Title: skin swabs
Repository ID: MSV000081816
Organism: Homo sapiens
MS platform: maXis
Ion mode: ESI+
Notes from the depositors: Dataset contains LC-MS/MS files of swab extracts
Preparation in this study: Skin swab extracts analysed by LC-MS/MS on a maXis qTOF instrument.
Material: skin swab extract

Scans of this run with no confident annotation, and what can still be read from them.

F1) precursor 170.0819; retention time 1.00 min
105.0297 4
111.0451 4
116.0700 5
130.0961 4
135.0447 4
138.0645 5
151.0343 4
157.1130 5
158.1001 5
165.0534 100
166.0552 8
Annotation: Ion formula probably C8H12NO3+. Another ion of the same compound would help confirm this. Much of the strong signal is not assigned to this ion.

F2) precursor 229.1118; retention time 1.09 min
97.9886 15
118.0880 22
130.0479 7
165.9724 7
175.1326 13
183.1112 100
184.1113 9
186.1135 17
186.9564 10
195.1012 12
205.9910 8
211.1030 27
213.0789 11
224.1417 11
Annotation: Neutral losses: H2O to 211.1030.

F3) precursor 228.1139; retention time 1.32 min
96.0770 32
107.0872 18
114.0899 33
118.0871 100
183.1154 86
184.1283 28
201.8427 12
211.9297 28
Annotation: Small ions: 118.0871 C5H12NO2+, 107.0872 C8H11+.

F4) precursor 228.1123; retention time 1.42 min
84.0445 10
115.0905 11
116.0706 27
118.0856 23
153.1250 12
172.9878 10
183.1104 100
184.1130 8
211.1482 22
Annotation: Small ions: 118.0856 C5H12NO2+.

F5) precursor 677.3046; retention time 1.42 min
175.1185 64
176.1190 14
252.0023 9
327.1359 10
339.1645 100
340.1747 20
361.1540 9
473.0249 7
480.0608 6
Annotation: Formula candidates: C35H46N2NaO10+ (score 0.12, explains 83%).

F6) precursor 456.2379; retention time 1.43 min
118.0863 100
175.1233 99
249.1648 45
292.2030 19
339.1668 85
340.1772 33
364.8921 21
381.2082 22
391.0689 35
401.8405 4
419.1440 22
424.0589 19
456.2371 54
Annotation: Neutral losses: C2H5NO2 to 381.2082. Small ions: 118.0863 C5H12NO2+.

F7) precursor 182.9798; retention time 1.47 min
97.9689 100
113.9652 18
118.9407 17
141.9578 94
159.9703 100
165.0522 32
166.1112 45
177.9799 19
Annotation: Likely inorganic or metal-containing ion. Estimated probability 0.80.

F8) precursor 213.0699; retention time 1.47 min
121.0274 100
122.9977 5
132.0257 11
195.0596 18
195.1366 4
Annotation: Neutral losses: H2O to 195.0596. Formula candidates: C9H13N2O2S+ (score 0.63, explains 65%). If right, neutral C9H12N2O2S, [M+H]+. If C9H13N2O2S+: assigned ions: 195.0596 C9H11N2OS+, 121.0274 C7H5O2+.

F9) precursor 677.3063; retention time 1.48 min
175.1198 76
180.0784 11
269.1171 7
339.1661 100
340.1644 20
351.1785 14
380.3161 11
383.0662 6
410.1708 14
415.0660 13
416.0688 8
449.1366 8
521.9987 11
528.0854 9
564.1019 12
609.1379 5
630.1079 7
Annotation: Unassigned.

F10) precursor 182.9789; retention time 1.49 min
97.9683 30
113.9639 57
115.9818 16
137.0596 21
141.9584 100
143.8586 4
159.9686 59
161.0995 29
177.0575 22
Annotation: Likely inorganic or metal-containing ion. Estimated probability 0.80.

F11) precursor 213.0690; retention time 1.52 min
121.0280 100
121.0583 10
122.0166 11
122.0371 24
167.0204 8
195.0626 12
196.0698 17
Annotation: Formula candidates: C9H13N2O2S+ (score 0.13, explains 57%).

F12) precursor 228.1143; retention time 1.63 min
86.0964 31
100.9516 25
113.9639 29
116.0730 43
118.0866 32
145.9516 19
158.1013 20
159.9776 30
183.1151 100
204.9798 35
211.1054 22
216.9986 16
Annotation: Small ions: 86.0964 C5H12N+.

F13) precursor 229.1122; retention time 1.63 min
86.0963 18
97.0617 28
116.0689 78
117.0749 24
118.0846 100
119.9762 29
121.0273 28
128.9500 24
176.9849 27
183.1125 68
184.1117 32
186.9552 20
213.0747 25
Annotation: Small ions: 118.0846 C5H12NO2+, 116.0689 C5H10NO2+, 86.0963 C5H12N+.

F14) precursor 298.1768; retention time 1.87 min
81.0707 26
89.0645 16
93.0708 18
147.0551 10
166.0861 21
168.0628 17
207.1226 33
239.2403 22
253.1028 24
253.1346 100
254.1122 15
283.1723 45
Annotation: Small ions: 93.0708 C7H9+, 81.0707 C6H9+.

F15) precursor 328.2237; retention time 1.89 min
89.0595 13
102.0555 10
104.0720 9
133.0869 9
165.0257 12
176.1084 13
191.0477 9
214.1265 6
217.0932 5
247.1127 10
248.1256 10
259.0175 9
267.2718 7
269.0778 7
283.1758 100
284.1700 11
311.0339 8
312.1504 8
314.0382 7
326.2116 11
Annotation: Small ions: 104.0720 C4H10NO2+, 102.0555 C4H8NO2+, 89.0595 C4H9O2+.

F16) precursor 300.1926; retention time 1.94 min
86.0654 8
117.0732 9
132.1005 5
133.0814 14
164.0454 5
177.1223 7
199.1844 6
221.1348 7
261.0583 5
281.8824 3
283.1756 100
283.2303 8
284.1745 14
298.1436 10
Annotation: Ion formula probably C19H26NO2+. This scan alone may not settle the call. Much of the strong signal is not assigned to this ion.
